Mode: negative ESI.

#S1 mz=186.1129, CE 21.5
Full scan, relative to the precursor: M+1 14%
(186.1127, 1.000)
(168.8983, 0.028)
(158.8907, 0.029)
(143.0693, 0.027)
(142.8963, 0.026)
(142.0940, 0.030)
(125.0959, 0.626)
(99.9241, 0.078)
Ion formula C9H16NO3-; adduct and structure open. A better scan would help confirm this. RT = 0.1 min

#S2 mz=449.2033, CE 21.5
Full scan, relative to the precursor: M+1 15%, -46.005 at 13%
(241.1443, 1.000) <C13H21O4->
(241.1073, 0.059) <C12H17O5->
(241.0870, 0.067) <C15H13O3->
(228.9031, 0.065)
(102.9552, 0.047)
(92.9266, 0.084)
Best ion formula, uncertain: C20H33O11-. RT = 0.9 min

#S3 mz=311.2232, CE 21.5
(311.2232, 1.000) <C18H31O4- precursor>
(293.2126, 0.086) <C18H29O3- (H2O lost)>
(275.2028, 0.033)
(265.1483, 0.013)
(201.1127, 0.060) <C10H17O4->
(185.1172, 0.016)
(171.1018, 0.311) <C9H15O3->
(139.1112, 0.037)
(69.9606, 0.071)
Likely formula C18H32O4 ([M-H]-, ion C18H31O4-). The spectrum may be mixed. RT = 1.5 min.
Candidates for C18H32O4 [M-H]-, with the chance of each: 18% CCCCCC1OC1CC1OC1CCCCCCCC(=O)O | 82% none of these

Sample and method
Species: Solanum lycopersicum
Acquired on: Thermo Q Exactive Plus Orbitrap
Material: roots
Strain: Moneymaker
Treatment: control (no waterlogging)
Method: C30 reversed phase, negative mode
Extract: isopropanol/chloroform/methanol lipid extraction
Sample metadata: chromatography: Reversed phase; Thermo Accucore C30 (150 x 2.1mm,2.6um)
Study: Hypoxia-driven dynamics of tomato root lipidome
